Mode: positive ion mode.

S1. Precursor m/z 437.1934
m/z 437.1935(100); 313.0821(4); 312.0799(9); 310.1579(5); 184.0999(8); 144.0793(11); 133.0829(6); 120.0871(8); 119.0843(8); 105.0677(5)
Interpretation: Tentative composition C24H30NaO6+. Another ion of the same compound would help confirm this. Retention time: 504 s.

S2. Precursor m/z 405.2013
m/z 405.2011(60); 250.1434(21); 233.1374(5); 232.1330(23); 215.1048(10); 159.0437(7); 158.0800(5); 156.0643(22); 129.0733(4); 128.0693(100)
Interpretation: Likely formula C21H28N2O6 ([M+H]+, ion C21H29N2O6+). Likely class: Benzopyrans. (p = 0.90). Retention time: 519 s.
Possible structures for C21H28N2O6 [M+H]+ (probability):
CC(C)CC(NC(=O)C(O)C(=O)C1CCCN1)C1Cc2cccc(O)c2C(=O)O1 (in silico) (0.14)
other (0.86)
Peak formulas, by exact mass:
405.2011 C21H29N2O6+ precursor
250.1434 C14H20NO3+
232.1330 C14H18NO2+
215.1048 C14H15O2+
159.0437 C10H7O2+
158.0800 C7H12NO3+
156.0643 C7H10NO3+
128.0693 C6H10NO2+

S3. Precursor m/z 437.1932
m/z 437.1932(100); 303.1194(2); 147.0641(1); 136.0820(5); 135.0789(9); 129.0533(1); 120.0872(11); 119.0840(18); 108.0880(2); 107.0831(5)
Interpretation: Tentatively Dimethyldibenzylidene sorbitol, Cc1ccc(C2OC3COC(c4ccc(C)c(C)c4)OC3C(C(O)CO)O2)cc1C or a related isomer (C24H30O6, [M+Na]+). A better scan would help confirm this. (p = 0.50). Retention time: 526 s.
Possible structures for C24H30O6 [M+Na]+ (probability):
Dimethyldibenzylidene sorbitol, Cc1ccc(C2OC3COC(c4ccc(C)c(C)c4)OC3C(C(O)CO)O2)cc1C (0.14)
CCc1ccc(C2OC3COC(c4ccc(CC)cc4)OC3C(C(O)CO)O2)cc1 (0.13)
Cc1cc(C)cc(C2OC3COC(c4cc(C)cc(C)c4)OC3C(C(O)CO)O2)c1 (0.03)
other (0.70)
Peak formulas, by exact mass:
437.1932 C24H30NaO6+ precursor
147.0641 C6H11O4+
135.0789 C9H11O+
129.0533 C6H9O3+
119.0840 C9H11+

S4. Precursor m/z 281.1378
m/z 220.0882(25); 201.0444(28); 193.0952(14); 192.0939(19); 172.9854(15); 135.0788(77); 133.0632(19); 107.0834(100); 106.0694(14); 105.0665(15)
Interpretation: Tentative composition C15H21O5+. (p = 0.60). Retention time: 531 s.
Peak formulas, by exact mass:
135.0788 C9H11O+
133.0632 C9H9O+
107.0834 C8H11+

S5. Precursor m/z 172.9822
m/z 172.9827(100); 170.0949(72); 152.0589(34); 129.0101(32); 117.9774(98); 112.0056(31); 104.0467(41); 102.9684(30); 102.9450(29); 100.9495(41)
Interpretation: Tentative composition C5H5N2OS2+. The call may need more than this one scan. Much of the strong signal is not assigned to this ion. Retention time: 542 s.

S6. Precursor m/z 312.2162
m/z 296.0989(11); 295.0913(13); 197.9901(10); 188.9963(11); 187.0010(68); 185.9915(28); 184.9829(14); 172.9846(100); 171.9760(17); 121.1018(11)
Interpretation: Tentative composition C17H30NO4+. Another ion of the same compound would help confirm this. Much of the strong signal is not assigned to this ion. Retention time: 547 s.

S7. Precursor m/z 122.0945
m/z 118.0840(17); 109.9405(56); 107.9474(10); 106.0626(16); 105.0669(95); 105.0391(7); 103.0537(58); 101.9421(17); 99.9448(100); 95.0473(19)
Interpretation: Neutral losses: NH3 to 105.0669. Retention time: 556 s.

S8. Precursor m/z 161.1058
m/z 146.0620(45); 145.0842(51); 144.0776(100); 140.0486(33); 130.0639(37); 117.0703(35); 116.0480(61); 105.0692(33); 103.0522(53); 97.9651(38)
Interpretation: Tentative composition C10H13N2+. Much of the strong signal is not assigned to this ion. Retention time: 572 s.

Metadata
Organism or sample type: Xenorhabdus
Instrument: impact
Study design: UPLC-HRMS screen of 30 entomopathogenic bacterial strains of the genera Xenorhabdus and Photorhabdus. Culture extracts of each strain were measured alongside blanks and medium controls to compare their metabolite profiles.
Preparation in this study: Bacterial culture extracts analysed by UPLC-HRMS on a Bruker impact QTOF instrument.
Study: Xenorhabdus Photorhabdus GoetheUni
